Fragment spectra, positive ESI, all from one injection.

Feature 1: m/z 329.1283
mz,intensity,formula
203.0598,14,
229.0750,16,C16H9N2+
247.0853,22,C16H11N2O+
282.0928,12,C20H12NO+
283.1191,14,
291.1014,23,
301.1320,84,C20H17N2O+
310.0858,14,
319.0883,14,
329.1301,100,C21H17N2O2+ (precursor)
Call: Ion C21H17N2O2+, likely [M+H]+ of C21H16N2O2; structure open. A better scan would help confirm this. Observed at 3.0 min.

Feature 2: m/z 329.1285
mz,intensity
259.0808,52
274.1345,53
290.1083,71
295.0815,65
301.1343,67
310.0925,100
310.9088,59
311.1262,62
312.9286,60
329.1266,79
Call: Best ion formula, uncertain: C21H17N2O2+. A better scan would help confirm this. Much of the strong signal is not assigned to this ion. Observed at 3.0 min.

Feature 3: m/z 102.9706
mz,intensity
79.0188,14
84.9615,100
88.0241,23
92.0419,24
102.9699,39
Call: Reads as inorganic or metal-containing ion. A better scan would help confirm this. Observed at 3.1 min.

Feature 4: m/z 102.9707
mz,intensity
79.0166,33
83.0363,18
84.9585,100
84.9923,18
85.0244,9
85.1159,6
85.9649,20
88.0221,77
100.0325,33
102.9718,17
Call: Reads as inorganic or metal-containing ion. A better scan would help confirm this. Observed at 3.1 min.

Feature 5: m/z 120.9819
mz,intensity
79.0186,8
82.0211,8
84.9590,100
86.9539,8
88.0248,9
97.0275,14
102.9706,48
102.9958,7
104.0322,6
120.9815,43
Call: Reads as inorganic or metal-containing ion. A better scan would help confirm this. Observed at 3.3 min.

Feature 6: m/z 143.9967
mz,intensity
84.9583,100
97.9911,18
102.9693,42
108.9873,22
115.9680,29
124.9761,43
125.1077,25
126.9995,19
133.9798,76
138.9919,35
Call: Reads as inorganic or metal-containing ion. Observed at 3.3 min.

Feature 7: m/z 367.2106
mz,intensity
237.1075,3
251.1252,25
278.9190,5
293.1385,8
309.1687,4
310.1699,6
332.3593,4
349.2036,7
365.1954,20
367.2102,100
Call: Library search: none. Tentative formulas, best first: C20H31O6+ 0.82. The first would be C20H30O6 as [M+H]+. Assuming C20H31O6+: fragment formulas: 349.2036 C20H29O5+, 309.1687 C17H25O5+, 293.1385 C16H21O5+, 251.1252 C14H19O4+. Observed at 3.4 min.

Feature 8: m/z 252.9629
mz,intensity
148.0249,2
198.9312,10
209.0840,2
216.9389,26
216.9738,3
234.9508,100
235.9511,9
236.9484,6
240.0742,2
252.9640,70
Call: Reads as inorganic or metal-containing ion. Observed at 3.4 min.

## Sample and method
MS platform: maXis
Sample: run type: blank; method: C18 reverse phase, ESI positive, maXis
Project: Shiseido skin samples
